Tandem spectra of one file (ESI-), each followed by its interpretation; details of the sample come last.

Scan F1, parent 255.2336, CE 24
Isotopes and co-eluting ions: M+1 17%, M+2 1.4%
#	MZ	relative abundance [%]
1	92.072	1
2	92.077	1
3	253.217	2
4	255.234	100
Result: Tentative composition C16H31O2-. May be an in-source fragment. Observed at 840 s.

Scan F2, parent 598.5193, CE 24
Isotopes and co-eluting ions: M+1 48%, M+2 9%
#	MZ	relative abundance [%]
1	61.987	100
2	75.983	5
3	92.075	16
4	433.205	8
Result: Likely inorganic or metal-containing ion. (p = 0.65). Observed at 850 s.

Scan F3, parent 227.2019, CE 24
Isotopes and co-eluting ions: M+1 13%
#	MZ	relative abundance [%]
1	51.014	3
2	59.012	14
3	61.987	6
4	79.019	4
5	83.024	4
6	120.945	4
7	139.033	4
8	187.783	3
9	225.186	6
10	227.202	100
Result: Tentative composition C14H27O2-. May be an in-source fragment. Observed at 838 s.

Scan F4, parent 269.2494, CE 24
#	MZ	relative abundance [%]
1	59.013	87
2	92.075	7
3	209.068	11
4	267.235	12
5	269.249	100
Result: Ion formula C17H33O2-; adduct and structure open. May be an in-source fragment. The spectrum may be mixed. Observed at 834 s.

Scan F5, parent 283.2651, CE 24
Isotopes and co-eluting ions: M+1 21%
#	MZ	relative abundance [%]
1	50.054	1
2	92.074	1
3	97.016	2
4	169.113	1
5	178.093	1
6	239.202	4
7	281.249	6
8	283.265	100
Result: Ion formula C18H35O2-; adduct and structure open. May be an in-source fragment. Observed at 843 s.

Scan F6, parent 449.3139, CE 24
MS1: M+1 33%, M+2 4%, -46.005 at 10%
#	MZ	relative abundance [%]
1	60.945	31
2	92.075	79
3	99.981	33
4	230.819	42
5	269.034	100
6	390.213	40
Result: Tentative composition C23H45O8-. May be an in-source fragment. Much of the strong signal is not assigned to this ion. Observed at 849 s.

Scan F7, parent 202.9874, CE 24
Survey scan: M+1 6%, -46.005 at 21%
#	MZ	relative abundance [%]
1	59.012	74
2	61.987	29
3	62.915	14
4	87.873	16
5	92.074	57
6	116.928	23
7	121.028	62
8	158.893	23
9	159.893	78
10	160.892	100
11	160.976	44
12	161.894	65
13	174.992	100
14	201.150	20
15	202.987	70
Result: Likely inorganic or metal-containing ion. (p = 0.80). Observed at 856 s.

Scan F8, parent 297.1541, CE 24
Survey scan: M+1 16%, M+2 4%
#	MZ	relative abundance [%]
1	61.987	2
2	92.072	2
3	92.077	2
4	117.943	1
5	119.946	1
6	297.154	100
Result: Ion formula C16H25O3S-; adduct and structure open. A better scan would help confirm this. Observed at 868 s.

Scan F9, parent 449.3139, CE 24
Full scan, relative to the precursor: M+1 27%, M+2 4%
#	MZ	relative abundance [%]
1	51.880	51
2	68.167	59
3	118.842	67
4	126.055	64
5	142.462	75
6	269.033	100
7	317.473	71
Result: Tentative composition C23H45O8-. May be an in-source fragment. Much of the strong signal is not assigned to this ion. Observed at 838 s.

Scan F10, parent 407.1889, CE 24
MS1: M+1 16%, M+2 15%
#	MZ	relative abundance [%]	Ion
1	55.700	15
2	60.177	15
3	81.120	19
4	94.181	18
5	106.781	21
6	110.491	17
7	325.184	87	C18H29O3S- (C2H3NaO2 lost)
8	326.189	25
9	339.200	100	C19H31O3S- (CHNaO2 lost)
Result: Tentative composition C20H32NaO5S-. This ion alone may not settle the call. (p = 0.74). Observed at 851 s.

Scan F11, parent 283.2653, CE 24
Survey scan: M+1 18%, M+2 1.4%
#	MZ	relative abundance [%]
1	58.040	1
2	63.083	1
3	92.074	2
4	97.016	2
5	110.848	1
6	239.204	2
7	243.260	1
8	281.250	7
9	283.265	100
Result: Ion formula C18H35O2-; adduct and structure open. A better scan would help confirm this. Observed at 865 s.

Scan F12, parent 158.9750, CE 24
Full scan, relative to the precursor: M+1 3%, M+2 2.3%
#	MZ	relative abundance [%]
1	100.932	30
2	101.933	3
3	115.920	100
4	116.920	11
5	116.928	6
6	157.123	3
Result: Likely inorganic or metal-containing ion. (p = 0.80). Observed at 867 s.

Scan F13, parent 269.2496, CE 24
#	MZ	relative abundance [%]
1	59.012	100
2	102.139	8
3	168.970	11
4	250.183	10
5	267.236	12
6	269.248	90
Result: Tentative composition C17H33O2-. May be an in-source fragment. The spectrum may be mixed. Observed at 870 s.

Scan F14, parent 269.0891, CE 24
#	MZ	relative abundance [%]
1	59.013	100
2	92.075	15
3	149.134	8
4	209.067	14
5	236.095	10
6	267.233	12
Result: Not annotated. The spectrum may be mixed. Observed at 841 s.

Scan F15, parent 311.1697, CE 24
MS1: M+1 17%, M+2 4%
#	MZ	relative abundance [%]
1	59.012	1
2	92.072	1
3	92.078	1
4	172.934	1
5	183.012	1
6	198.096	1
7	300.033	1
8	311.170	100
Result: Ion formula C17H27O3S-; adduct and structure open. A better scan would help confirm this. Observed at 846 s.

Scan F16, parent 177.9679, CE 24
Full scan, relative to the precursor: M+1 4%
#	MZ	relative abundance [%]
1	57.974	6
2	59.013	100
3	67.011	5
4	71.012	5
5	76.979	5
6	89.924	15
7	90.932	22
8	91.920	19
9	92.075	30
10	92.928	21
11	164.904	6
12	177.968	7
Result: Likely inorganic or metal-containing ion. (p = 0.80). Observed at 859 s.

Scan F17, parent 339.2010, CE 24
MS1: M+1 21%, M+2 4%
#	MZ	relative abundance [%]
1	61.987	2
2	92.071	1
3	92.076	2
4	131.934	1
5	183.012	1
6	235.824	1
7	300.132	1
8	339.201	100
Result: Tentative composition C19H31O3S-. A better scan would help confirm this. Observed at 858 s.

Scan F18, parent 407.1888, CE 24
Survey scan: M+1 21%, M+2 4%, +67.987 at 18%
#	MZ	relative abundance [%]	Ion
1	51.019	10
2	52.942	11
3	61.987	17
4	83.950	13
5	92.075	32
6	216.022	12
7	266.700	14
8	279.022	13
9	325.184	71	C18H29O3S- (C2H3NaO2 lost)
10	334.231	12
11	339.201	100	C19H31O3S- (CHNaO2 lost)
12	340.202	17
Result: Tentative composition C20H32NaO5S-. This ion alone may not settle the call. (p = 0.65). Observed at 874 s.

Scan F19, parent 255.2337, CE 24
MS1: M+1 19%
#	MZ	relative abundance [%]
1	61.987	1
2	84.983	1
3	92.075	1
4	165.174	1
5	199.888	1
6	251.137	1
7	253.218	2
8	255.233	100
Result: Tentative composition C16H31O2-. May be an in-source fragment. Observed at 874 s.

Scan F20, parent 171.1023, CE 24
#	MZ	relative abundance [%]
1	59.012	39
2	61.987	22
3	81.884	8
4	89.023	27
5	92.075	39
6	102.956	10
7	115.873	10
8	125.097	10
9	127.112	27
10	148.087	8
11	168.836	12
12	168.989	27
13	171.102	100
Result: Mass differences fit CO2 to 127.112. The spectrum may be mixed. Observed at 865 s.

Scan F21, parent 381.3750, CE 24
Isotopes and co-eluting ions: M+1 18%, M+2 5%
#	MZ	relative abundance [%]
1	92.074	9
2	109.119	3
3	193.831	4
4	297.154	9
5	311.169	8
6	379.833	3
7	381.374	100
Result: Tentative composition C25H49O2-. A better scan would help confirm this. Observed at 834 s.

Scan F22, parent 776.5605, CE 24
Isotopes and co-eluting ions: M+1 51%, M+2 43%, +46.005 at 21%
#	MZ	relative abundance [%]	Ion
1	59.013	5
2	253.218	39	C16H29O2-
3	254.221	5
4	255.232	4
5	281.250	5	C18H33O2-
6	285.260	7	C21H33-
7	327.235	4
8	329.249	100	C22H33O2-
9	330.253	18
10	446.305	4
11	464.314	10	C23H47NO6P-
12	702.547	6
13	703.555	4
14	715.579	5
15	776.562	10	C45H79NO7P- precursor
Result: Probably PE O-40:6, C45H80NO7P, as [M-H]-. A better scan would help confirm this. (p = 0.79). Observed at 854 s.

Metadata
Source: Homo sapiens
MS platform: Thermo Q Exactive Orbitrap
Run details: genotype: IFITM3 overexpression; material: cultured cells; strain: THP1; group: THP1 Oe-IFITM3; chromatography: Reversed phase; ACQUITY UPLC HSS T3 (150 x 2.1mm,1.8um)
Dataset: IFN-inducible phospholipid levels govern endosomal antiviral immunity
